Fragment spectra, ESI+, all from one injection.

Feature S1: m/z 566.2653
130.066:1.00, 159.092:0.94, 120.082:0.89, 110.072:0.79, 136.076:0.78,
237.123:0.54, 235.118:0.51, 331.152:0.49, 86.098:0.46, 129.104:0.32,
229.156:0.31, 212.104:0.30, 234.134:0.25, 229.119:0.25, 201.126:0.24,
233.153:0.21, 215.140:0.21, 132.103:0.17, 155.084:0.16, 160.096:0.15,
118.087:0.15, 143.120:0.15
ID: Small ions: 159.092 C10H11N2+, 132.103 C6H14NO2+, 130.066 C9H8N+, 118.087 C5H12NO2+, 110.072 C5H8N3+. Often a marker: 159.092 (tryptophan immonium), 130.066 (indole methylene), 110.072 (histidine immonium); isomers are possible. No confident formula. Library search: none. It comes off at 3.8 min.

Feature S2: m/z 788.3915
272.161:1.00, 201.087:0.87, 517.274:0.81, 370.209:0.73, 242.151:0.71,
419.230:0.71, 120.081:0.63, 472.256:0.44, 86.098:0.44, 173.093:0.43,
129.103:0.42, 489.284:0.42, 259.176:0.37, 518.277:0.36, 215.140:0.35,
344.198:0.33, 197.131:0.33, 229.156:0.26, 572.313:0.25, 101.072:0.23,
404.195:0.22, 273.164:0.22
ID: Small ions: 101.072 C4H9N2O+, 86.098 C5H12N+. Often a marker: 86.098 (leucine or isoleucine immonium); isomers are possible. No confident formula. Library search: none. It comes off at 3.8 min.

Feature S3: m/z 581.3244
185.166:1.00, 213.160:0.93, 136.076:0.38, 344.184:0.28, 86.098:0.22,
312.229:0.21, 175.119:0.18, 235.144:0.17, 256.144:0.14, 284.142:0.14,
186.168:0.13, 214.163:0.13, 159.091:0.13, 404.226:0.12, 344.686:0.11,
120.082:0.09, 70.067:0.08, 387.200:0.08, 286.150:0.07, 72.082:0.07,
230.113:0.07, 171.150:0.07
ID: No confident formula. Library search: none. It comes off at 3.8 min.

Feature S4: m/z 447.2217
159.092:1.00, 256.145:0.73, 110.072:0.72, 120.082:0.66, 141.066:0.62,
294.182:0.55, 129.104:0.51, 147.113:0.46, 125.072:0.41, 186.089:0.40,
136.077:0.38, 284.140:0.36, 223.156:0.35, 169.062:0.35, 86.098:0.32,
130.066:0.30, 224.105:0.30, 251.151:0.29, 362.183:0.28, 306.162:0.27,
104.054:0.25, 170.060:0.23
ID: Small ions: 159.092 C10H11N2+, 147.113 C6H15N2O2+, 141.066 C6H9N2O2+, 130.066 C9H8N+, 125.072 C6H9N2O+, 110.072 C5H8N3+. Often a marker: 159.092 (tryptophan immonium), 130.066 (indole methylene), 110.072 (histidine immonium); isomers are possible. No confident formula. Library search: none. It comes off at 3.8 min.

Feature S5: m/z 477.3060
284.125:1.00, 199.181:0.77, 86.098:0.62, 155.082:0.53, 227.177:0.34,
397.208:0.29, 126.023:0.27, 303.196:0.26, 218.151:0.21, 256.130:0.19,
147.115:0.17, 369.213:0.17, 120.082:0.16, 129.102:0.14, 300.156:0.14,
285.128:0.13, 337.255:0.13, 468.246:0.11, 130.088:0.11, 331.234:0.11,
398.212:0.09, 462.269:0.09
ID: Small ions: 130.088 C6H12NO2+. No confident formula. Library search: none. It comes off at 3.8 min.

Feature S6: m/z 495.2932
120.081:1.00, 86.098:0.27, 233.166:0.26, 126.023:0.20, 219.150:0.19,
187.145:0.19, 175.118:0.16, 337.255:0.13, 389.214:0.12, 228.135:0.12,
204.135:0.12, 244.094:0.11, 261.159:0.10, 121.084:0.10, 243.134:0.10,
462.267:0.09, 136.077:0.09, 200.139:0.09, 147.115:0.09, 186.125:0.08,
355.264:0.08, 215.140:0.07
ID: Small ions: 86.098 C5H12N+. Often a marker: 86.098 (leucine or isoleucine immonium); isomers are possible. No confident formula. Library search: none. It comes off at 3.9 min.

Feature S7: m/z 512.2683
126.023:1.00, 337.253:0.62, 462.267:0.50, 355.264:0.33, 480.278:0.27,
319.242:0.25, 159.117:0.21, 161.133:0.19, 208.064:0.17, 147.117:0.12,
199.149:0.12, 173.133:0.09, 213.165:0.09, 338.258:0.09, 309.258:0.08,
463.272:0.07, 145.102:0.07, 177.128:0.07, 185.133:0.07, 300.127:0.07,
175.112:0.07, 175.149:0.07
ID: Ion formula probably C26H42NO7S+. It comes off at 3.9 min.
Peak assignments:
  126.023: C2H8NO3S+
  145.102: C11H13+
  147.117: C11H15+
  159.117: C12H15+
  161.133: C12H17+
  173.133: C13H17+
  175.149: C13H19+
  177.128: C12H17O+
  185.133: C14H17+
  199.149: C15H19+
  208.064: C7H14NO4S+
  213.165: C16H21+
  300.127: C14H22NO4S+
  309.258: C23H33+
  319.242: C24H31+
  337.253: C24H33O+
  355.264: C24H35O2+

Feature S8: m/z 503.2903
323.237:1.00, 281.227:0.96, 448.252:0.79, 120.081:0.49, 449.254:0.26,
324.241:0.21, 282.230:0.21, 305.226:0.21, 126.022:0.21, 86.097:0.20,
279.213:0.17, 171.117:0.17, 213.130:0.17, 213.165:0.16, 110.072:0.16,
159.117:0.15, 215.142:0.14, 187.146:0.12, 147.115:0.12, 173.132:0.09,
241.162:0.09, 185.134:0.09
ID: Small ions: 171.117 C13H15+, 159.117 C12H15+, 110.072 C5H8N3+, 86.097 C5H12N+. Often a marker: 110.072 (histidine immonium), 86.097 (leucine or isoleucine immonium); isomers are possible. No confident formula. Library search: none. It comes off at 4.0 min.

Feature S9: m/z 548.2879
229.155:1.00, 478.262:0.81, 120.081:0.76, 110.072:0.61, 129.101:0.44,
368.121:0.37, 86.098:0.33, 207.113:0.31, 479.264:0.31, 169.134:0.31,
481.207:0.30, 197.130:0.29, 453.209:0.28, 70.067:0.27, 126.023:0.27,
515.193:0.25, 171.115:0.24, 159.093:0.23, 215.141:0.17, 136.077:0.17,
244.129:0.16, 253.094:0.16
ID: Small ions: 86.098 C5H12N+. Often a marker: 86.098 (leucine or isoleucine immonium); isomers are possible. No confident formula. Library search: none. It comes off at 4.1 min.

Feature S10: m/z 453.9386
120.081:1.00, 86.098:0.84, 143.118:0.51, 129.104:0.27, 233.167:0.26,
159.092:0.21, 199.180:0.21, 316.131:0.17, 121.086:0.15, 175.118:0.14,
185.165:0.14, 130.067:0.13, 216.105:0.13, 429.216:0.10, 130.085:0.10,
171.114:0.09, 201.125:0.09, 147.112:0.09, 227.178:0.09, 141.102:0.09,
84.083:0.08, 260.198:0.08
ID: Small ions: 159.092 C10H11N2+, 86.098 C5H12N+. Often a marker: 159.092 (tryptophan immonium), 86.098 (leucine or isoleucine immonium); isomers are possible. No confident formula. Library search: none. It comes off at 4.1 min.

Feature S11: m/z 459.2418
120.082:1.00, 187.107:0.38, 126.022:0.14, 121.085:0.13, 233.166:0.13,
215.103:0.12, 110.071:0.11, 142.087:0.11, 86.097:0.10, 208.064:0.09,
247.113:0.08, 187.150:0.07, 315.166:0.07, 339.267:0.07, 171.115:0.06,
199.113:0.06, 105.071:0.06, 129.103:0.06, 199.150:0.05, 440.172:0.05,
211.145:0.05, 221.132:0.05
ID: Small ions: 142.087 C7H12NO2+, 110.071 C5H8N3+, 105.071 C8H9+, 86.097 C5H12N+. No confident formula. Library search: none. It comes off at 4.5 min.

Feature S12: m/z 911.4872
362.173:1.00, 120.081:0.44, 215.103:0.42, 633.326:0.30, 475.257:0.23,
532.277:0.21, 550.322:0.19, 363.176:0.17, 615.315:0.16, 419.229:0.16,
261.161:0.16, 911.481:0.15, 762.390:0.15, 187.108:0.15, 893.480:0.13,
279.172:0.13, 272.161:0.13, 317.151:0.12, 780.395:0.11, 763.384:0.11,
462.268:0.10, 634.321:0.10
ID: C45H67N8O12+; most likely C45H66N8O12 as [M+H]+. No structure assigned. It comes off at 4.5 min.
Peak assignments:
  187.108: C8H15N2O3+
  261.161: C15H21N2O2+
  272.161: C12H22N3O4+
  279.172: C15H23N2O3+
  634.321: C29H44N7O9+
  893.480: C45H65N8O11+

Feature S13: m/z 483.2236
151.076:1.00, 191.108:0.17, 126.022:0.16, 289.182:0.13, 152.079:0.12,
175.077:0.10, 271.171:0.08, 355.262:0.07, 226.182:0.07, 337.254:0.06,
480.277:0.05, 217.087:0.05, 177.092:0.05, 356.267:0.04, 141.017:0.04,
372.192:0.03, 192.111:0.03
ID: C24H35O10+; most likely C24H34O10 as [M+H]+. No structure assigned. It comes off at 4.6 min.
Peak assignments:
  151.076: C9H11O2+
  177.092: C11H13O2+
  191.108: C12H15O2+
  217.087: C13H13O3+
  271.171: C18H23O2+
  289.182: C18H25O3+

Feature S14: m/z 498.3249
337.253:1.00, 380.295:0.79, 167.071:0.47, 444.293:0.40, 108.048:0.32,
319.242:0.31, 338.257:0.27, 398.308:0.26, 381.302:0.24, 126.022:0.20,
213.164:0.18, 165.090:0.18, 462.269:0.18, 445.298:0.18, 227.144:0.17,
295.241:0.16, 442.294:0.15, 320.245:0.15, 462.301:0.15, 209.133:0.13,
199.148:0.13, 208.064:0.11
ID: [M+H]+ of C27H47NO5S; best candidate, uncertain: CC(CCC(=O)NCCS(C)=O)C1CCC2C3C(O)CC4CC(O)CCC4(C)C3CC(O)C12C. It comes off at 4.6 min.
Candidates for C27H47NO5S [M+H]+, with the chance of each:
  0.54 CC(CCC(=O)NCCS(C)=O)C1CCC2C3C(O)CC4CC(O)CCC4(C)C3CC(O)C12C
  0.46 not listed
Peak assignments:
  108.048: C3H10NOS+
  126.022: C2H8NO3S+
  167.071: C9H11O3+
  208.064: C7H14NO4S+
  209.133: C16H17+
  213.164: C16H21+
  227.144: C16H19O+
  337.253: C24H33O+
  380.295: C26H38NO+
  381.302: C23H41O4+
  398.308: C26H40NO2+
  444.293: C27H42NO2S+

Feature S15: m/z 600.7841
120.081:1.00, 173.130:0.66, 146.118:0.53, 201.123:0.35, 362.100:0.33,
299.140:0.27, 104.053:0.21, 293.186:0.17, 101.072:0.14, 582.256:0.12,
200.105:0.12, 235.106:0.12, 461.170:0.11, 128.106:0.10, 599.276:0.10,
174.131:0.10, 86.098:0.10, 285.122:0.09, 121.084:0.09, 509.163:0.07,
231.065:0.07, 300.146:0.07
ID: Small ions: 101.072 C4H9N2O+. No confident formula. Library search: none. It comes off at 4.7 min.

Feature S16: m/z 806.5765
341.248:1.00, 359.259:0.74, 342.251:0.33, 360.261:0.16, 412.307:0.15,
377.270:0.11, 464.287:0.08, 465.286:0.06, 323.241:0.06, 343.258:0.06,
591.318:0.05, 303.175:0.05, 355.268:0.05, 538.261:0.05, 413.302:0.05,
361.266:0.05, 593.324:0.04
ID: Ion formula probably C46H80NO10+. Another ion of the same compound would help confirm this. It comes off at 4.9 min.
Peak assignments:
  303.175: C22H23O+
  341.248: C23H33O2+
  359.259: C23H35O3+
  377.270: C23H37O4+
  412.307: C23H42NO5+
  464.287: C22H42NO9+
  465.286: C26H41O7+

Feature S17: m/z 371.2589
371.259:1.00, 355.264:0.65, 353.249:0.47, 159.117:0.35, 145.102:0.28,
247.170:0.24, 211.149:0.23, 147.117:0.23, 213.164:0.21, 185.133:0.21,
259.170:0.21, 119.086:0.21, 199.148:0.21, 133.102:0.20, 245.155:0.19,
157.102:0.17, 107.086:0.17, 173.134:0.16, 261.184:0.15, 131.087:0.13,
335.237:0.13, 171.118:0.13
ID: Composition C24H35O3+; not identified further. Class: Steroids and steroid derivatives. It comes off at 5.2 min.
Peak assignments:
  107.086: C8H11+
  119.086: C9H11+
  131.087: C10H11+
  133.102: C10H13+
  145.102: C11H13+
  147.117: C11H15+
  157.102: C12H13+
  159.117: C12H15+
  171.118: C13H15+
  173.134: C13H17+
  185.133: C14H17+
  211.149: C16H19+
  213.164: C16H21+
  245.155: C16H21O2+
  247.170: C16H23O2+
  259.170: C17H23O2+
  335.237: C24H31O+
  353.249: C24H33O2+
  371.259: C24H35O3+ precursor

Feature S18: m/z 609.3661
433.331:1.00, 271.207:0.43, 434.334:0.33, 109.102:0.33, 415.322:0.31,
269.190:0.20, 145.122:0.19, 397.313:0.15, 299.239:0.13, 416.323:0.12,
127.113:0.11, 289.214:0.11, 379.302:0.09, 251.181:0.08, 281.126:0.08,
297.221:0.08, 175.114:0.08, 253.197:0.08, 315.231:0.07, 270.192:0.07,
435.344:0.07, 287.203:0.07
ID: C33H53O10+; most likely C33H52O10 as [M+H]+. No structure assigned. It comes off at 5.3 min.

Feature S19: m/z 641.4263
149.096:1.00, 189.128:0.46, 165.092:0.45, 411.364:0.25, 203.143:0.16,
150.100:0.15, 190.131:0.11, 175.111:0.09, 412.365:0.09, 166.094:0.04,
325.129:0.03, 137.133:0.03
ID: C35H61O10+; most likely C35H60O10 as [M+H]+. No structure assigned. It comes off at 5.4 min.
Peak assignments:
  149.096: C10H13O+
  165.092: C10H13O2+
  189.128: C13H17O+
  203.143: C14H19O+
  411.364: C29H47O+

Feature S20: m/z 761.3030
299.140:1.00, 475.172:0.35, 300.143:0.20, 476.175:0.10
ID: [M+H]+ of C39H44N4O12; a weak lead is Bilirubin glucuronide, C=CC1=C(C)C(=Cc2[nH]c(Cc3[nH]c(C=C4NC(=O)C(C)=C4C=C)c(C)c3CCC(=O)O)c(CCC(=O)OC3OC(C(=O)O)C(O)C(O)C3O)c2C)NC1=O or something close to it. Class: Tetrapyrroles and derivatives. It comes off at 5.5 min.
Candidates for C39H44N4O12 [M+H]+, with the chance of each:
  0.23 Bilirubin glucuronide, C=CC1=C(C)C(=Cc2[nH]c(Cc3[nH]c(C=C4NC(=O)C(C)=C4C=C)c(C)c3CCC(=O)O)c(CCC(=O)OC3OC(C(=O)O)C(O)C(O)C3O)c2C)NC1=O
  0.21 mono(glucosyluronic acid)bilirubin, C=CC1=C(C)C(=Cc2[nH]c(Cc3[nH]c(C=C4NC(=O)C(C)=C4C=C)c(C)c3CCC(=O)OC3OC(C(=O)O)C(O)C(O)C3O)c(CCC(=O)O)c2C)NC1=O
  0.03 C=CC1=C(C)C(=Cc2[nH]c(Cc3[nH]c(C=C4NC(=O)C(C)=C4C=C)c(C)c3CCC(=O)O)c(CCC(=O)OC3C(O)C(O)OC(C(=O)O)C3O)c2C)NC1=O
  0.03 C=CC1=C(C)C(=Cc2[nH]c(Cc3[nH]c(C=C4NC(=O)C(C)=C4C=C)c(C)c3CCC(=O)O)c(CCC(=O)OC3C(O)OC(C(=O)O)C(O)C3O)c2C)NC1=O
  0.50 not listed
Peak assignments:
  299.140: C17H19N2O3+

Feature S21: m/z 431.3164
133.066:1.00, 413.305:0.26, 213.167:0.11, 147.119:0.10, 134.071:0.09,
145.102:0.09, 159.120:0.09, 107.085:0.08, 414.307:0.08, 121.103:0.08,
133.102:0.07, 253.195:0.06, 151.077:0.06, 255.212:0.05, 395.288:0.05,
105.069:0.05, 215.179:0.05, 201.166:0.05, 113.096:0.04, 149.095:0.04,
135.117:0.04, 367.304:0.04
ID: Composition C27H43O4+; not identified further. This scan alone may not settle the call. It comes off at 5.5 min.
Peak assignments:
  107.085: C8H11+
  113.096: C7H13O+
  133.066: C9H9O+
  133.102: C10H13+
  135.117: C10H15+
  145.102: C11H13+
  215.179: C16H23+
  255.212: C19H27+
  413.305: C27H41O3+

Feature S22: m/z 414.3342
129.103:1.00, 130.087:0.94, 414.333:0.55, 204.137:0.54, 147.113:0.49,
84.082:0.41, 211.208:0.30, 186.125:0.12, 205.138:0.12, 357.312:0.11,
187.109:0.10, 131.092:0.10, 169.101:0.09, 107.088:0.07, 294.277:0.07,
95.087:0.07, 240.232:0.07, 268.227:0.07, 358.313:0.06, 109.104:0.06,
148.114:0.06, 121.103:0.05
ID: C22H44N3O4+; most likely C22H43N3O4 as [M+H]+. No structure assigned. Class: Carboxylic acids and derivatives. It comes off at 5.6 min.
Candidates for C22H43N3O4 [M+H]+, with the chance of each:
  0.08 CCCCCCCCCCCCCC(=O)NCCCCC(NC(=O)CN)C(=O)O (in silico)
  0.07 CCCCCCCCCCCCCC(=O)NCC(=O)NC(CCCCN)C(=O)O (in silico)
  0.85 not listed
Peak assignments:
  84.082: C5H10N+
  130.087: C6H12NO2+
  147.113: C6H15N2O2+
  186.125: C8H16N3O2+
  187.109: C8H15N2O3+
  240.232: C15H30NO+
  268.227: C16H30NO2+
  357.312: C20H41N2O3+
  414.333: C22H44N3O4+ precursor

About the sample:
Organism: Mus musculus
Mass spectrometer: impact
Method: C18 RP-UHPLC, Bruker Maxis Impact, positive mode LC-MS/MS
Keywords: GNPS, Metabolomics, mus musculus
